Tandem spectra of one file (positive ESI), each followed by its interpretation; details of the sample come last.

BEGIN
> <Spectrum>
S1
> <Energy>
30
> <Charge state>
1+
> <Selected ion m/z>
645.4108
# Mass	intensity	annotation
59.0612	1.00	C2H7N2+
60.0647	0.02
92.0786	0.01
END
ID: Tentative composition C36H57N2O8+. This ion alone may not settle the call. (p = 0.83). Elutes at 5.2 min.

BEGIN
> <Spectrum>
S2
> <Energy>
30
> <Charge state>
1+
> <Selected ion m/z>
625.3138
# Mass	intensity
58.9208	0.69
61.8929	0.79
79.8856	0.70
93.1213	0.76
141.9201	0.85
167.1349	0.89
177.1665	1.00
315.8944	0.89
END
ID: Ion formula C34H50KO8+; adduct and structure open. This ion alone may not settle the call. Much of the strong signal is not assigned to this ion. Elutes at 5.2 min.

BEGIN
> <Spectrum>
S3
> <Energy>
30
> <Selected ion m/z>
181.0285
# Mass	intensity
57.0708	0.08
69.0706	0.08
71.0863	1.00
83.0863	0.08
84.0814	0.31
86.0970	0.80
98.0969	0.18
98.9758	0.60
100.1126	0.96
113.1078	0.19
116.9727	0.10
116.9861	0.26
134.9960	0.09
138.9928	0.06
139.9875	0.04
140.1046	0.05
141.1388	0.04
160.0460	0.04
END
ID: By mass alone: 69.0706 C5H9+. Elutes at 5.3 min.

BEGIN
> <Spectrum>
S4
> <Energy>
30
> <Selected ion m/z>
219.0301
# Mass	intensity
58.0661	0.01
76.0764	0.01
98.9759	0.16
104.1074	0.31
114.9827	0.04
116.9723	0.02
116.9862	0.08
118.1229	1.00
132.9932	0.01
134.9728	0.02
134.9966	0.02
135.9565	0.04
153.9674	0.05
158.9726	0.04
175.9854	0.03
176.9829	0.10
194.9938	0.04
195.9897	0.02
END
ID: No confident match or formula. The spectrum may be mixed. Elutes at 5.3 min.

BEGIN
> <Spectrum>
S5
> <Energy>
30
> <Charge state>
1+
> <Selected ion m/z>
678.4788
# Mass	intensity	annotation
57.0708	0.15	C4H9+
71.0863	0.29	C5H11+
85.1018	0.23	C6H13+
87.0446	0.20	C4H7O2+
89.0603	1.00	C4H9O2+
121.0652	0.11	C8H9O+
133.0860	0.63	C6H13O3+
134.0899	0.08
147.0799	0.12
163.1126	0.05	C11H15O+
165.0909	0.08	C10H13O2+
177.1118	0.15
238.8606	0.05
247.2055	0.25
260.7788	0.06
266.7867	0.05
291.2323	0.25	C19H31O2+
292.2345	0.06
END
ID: Tentatively CC(C)CCCCCCc1ccc(OCCOCCOCCOCCOCCOCCOCCOCCOCCOCCO)cc1 or a related isomer (C35H64O11, [M+NH4]+). (p = 0.52). Elutes at 5.4 min.
Possible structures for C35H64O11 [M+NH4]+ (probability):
CCCCCCCCCc1ccc(OCCOCCOCCOCCOCCOCCOCCOCCOCCOCCO)cc1: 0.29
CCCCCCC(C)(C)c1ccc(OCCOCCOCCOCCOCCOCCOCCOCCOCCOCCO)cc1: 0.14
CC(C)C(C)CC(C)(C)c1ccc(OCCOCCOCCOCCOCCOCCOCCOCCOCCOCCO)cc1: 0.06
CC(C)CCCCCCc1ccc(OCCOCCOCCOCCOCCOCCOCCOCCOCCOCCO)cc1: 0.03
something else: 0.48

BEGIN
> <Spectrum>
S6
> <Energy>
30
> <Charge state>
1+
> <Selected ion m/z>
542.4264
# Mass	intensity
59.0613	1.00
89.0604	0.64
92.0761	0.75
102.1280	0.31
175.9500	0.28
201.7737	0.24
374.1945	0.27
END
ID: By mass alone: 102.1280 C6H16N+, 89.0604 C4H9O2+. Commonly read as 89.0604 (polyethylene glycol unit), though other structures fit. Elutes at 5.4 min.

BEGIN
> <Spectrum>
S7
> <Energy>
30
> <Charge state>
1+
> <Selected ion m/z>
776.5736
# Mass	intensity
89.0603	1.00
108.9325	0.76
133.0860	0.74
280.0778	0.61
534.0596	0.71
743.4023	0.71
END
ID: Ion formula C38H82NO14+; adduct and structure open. A better scan would help confirm this. Elutes at 5.4 min.

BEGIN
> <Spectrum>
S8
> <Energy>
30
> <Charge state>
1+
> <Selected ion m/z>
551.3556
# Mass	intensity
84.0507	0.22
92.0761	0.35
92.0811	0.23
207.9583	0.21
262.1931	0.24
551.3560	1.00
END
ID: Ion formula C29H52NaO8+; adduct and structure open. This ion alone may not settle the call. Elutes at 5.4 min.

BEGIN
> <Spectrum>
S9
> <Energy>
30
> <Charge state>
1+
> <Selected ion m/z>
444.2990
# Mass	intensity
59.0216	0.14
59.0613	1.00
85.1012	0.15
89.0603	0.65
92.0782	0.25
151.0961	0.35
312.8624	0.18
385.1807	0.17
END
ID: Tentative composition C20H46NO7S+. A better scan would help confirm this. Much of the strong signal is not assigned to this ion. Elutes at 5.4 min.

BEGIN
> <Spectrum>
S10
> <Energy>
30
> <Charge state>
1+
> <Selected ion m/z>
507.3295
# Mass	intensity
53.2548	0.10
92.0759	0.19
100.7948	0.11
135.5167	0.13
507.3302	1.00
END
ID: Ion formula C27H48NaO7+; adduct and structure open. This ion alone may not settle the call. Elutes at 5.4 min.

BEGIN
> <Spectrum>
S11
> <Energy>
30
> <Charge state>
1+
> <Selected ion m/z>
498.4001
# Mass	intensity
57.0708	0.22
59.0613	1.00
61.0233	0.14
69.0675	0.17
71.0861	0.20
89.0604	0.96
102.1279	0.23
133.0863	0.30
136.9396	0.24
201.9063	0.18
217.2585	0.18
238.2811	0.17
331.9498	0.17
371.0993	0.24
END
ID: By mass alone: 133.0863 C6H13O3+, 102.1279 C6H16N+, 89.0604 C4H9O2+, 71.0861 C5H11+. Commonly read as 133.0863 (polyethylene glycol unit), 89.0604 (polyethylene glycol unit), though other structures fit. Elutes at 5.4 min.

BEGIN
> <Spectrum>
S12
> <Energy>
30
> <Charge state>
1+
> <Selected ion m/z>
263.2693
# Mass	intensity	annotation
86.0970	0.02
90.0922	0.03
98.9757	0.10
102.9684	0.02
104.9930	0.02
116.9860	0.03
118.1228	0.03
119.0191	0.04
132.1384	1.00	C7H18NO+ (C7H17NO lost)
133.1420	0.09
134.9967	0.02
146.1539	0.20	C8H20NO+ (C6H15NO lost)
147.1569	0.02
149.0242	0.02
160.0454	0.06
161.0660	0.03
177.9810	0.02
178.0572	0.02
END
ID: Ion C14H35N2O2+, likely [2M+H]+ of C7H17NO; structure open. Likely class: Organonitrogen compounds. This ion alone may not settle the call. (p = 0.73). Elutes at 5.4 min.

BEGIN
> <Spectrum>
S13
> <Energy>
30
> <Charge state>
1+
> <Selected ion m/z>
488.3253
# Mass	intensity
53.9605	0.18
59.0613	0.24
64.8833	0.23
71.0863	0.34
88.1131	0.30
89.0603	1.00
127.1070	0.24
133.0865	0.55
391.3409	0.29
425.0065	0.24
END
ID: By mass alone: 133.0865 C6H13O3+, 89.0603 C4H9O2+, 71.0863 C5H11+. Commonly read as 133.0865 (polyethylene glycol unit), 89.0603 (polyethylene glycol unit), though other structures fit. Elutes at 5.5 min.

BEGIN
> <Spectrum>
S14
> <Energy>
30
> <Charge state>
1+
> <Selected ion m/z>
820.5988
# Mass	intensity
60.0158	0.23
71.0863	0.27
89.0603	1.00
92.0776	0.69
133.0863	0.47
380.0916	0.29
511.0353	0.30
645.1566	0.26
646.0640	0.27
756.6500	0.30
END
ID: By mass alone: 133.0863 C6H13O3+, 89.0603 C4H9O2+, 71.0863 C5H11+. Commonly read as 133.0863 (polyethylene glycol unit), 89.0603 (polyethylene glycol unit), though other structures fit. Elutes at 5.5 min.

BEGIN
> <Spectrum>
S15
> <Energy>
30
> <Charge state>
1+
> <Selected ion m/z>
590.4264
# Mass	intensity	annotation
57.0708	0.12	C4H9+
59.0614	0.05
71.0862	0.32	C5H11+
85.1018	0.20	C6H13+
87.0447	0.15	C4H7O2+
89.0603	1.00
121.0653	0.15	C8H9O+
133.0861	0.58
147.0803	0.07	C10H11O+
149.0965	0.05	C10H13O+
165.0912	0.16	C10H13O2+
177.1119	0.11
188.8819	0.04
209.1178	0.05	C12H17O3+
247.2064	0.20	C17H27O+
291.2320	0.28
292.2349	0.07
569.0909	0.04
END
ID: Tentatively CCCCCCCCCc1ccc(OCCOCCOCCOCCOCCOCCOCCOCCO)cc1 or a related isomer (C31H56O9, [M+NH4]+). (p = 0.53). Elutes at 5.5 min.
Possible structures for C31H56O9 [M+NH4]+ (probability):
CCCCCCCCCc1ccc(OCCOCCOCCOCCOCCOCCOCCOCCO)cc1: 0.42
CCCCCCC(C)(C)c1ccc(OCCOCCOCCOCCOCCOCCOCCOCCO)cc1: 0.07
CCC(C)CCC(CC)c1ccc(OCCOCCOCCOCCOCCOCCOCCOCCO)cc1: 0.03
something else: 0.48

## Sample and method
Source: Homo sapiens
MS platform: Thermo Q Exactive Orbitrap
Sample metadata: material: cultured cells; strain: K562; genotype: IFITM3 overexpression; chromatography: Reversed phase; ACQUITY UPLC HSS T3 (150 x 2.1mm,1.8um); group: K562 Oe-IFITM3
Dataset: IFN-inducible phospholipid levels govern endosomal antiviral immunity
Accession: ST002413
